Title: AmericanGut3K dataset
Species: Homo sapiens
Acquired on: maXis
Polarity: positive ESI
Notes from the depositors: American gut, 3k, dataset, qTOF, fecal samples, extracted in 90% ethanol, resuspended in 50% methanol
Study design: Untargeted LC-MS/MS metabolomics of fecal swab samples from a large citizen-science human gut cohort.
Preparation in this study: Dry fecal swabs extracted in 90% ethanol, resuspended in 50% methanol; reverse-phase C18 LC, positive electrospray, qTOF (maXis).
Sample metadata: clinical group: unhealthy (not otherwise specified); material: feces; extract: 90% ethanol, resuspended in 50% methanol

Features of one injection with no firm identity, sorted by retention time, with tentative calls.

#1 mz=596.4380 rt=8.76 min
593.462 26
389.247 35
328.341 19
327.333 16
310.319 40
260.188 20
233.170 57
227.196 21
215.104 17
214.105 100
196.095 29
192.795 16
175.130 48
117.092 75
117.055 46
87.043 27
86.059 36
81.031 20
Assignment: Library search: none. No formula scored well. By mass alone: 87.043 C4H7O2+, 86.059 C4H8NO+.

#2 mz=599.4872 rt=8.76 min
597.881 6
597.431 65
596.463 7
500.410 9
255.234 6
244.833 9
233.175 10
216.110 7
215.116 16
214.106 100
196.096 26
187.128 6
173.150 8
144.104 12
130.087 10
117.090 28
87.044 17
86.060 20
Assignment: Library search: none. No formula scored well. By mass alone: 87.044 C4H7O2+, 86.060 C4H8NO+.

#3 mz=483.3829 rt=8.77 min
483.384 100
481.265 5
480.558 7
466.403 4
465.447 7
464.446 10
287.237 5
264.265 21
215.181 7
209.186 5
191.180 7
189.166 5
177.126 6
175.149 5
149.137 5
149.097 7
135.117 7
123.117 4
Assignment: Best ion formula, uncertain: C32H51O3+.

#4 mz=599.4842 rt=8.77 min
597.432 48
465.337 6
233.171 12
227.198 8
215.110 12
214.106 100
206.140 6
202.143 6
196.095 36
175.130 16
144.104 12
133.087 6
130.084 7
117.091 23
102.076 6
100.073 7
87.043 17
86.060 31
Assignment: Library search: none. No formula scored well. By mass alone: 87.043 C4H7O2+, 86.060 C4H8NO+.

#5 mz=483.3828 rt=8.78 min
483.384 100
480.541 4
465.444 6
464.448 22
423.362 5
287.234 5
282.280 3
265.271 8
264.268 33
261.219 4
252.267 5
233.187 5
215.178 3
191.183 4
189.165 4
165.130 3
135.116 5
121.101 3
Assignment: Best ion formula, uncertain: C32H51O3+. A better scan would help confirm this.

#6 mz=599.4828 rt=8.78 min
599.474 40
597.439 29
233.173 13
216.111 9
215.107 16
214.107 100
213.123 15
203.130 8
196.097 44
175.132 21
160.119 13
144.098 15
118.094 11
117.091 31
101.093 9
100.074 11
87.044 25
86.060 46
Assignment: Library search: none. No formula scored well. By mass alone: 87.044 C4H7O2+, 86.060 C4H8NO+.

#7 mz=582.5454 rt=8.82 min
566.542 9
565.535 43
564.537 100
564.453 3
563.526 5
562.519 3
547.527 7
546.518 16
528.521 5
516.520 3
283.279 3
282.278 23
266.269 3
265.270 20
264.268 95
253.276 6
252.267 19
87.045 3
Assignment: The ion is C36H72NO4+. A better scan would help confirm this.

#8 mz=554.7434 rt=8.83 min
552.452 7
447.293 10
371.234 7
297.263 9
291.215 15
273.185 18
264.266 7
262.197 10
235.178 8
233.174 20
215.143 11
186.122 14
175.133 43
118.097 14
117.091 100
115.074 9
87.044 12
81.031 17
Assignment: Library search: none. No formula scored well. By mass alone: 118.097 C4H12N3O+, 117.091 C6H13O2+, 87.044 C4H7O2+.

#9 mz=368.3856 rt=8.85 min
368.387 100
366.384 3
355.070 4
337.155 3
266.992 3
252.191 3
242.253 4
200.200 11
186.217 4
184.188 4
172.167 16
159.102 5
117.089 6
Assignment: Best ion formula, uncertain: C24H50NO+. A better scan would help confirm this.

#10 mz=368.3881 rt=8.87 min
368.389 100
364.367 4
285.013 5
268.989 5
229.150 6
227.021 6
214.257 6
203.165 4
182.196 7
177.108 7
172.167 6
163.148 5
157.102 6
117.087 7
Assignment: Best ion formula, uncertain: C24H50NO+. A better scan would help confirm this.

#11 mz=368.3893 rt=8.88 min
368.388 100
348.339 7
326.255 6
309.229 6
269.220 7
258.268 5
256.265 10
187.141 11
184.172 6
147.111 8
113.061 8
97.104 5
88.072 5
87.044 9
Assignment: Best ion formula, uncertain: C24H50NO+. A better scan would help confirm this.

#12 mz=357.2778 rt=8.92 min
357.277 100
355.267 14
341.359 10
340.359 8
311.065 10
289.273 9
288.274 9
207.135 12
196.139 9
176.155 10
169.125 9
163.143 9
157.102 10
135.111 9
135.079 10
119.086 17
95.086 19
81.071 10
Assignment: Best ion formula, uncertain: C24H37O2+.

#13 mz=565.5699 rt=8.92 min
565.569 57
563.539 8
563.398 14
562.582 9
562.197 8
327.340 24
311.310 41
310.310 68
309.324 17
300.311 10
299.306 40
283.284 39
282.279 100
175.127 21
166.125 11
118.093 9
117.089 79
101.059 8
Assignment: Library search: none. No formula scored well.

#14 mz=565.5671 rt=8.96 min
565.567 100 precursor
562.321 5
328.341 6
327.337 17 C20H43N2O+
311.315 28
310.308 85 C20H40NO+
309.327 16
300.300 5
299.304 17 C18H39N2O+
291.219 5
283.278 17
282.278 85 C18H36NO+
281.293 8 C18H37N2+
233.171 17
175.132 51
146.111 9
117.091 44 C6H13O2+
99.078 6
Assignment: [M+H]+ of C36H72N2O2; probably N-[2-(hexadecanoylamino)ethyl]octadecanamide, CCCCCCCCCCCCCCCCCC(=O)NCCNC(=O)CCCCCCCCCCCCCCC or a near isomer. Class: Fatty Acyls. Estimated probability 0.77.
Ranked candidates for C36H72N2O2 [M+H]+: 0.77 N-[2-(hexadecanoylamino)ethyl]octadecanamide, CCCCCCCCCCCCCCCCCC(=O)NCCNC(=O)CCCCCCCCCCCCCCC; 0.23 none of these

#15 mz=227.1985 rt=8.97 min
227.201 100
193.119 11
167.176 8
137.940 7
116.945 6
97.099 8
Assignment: Best ion formula, uncertain: C14H27O2+. A better scan would help confirm this.
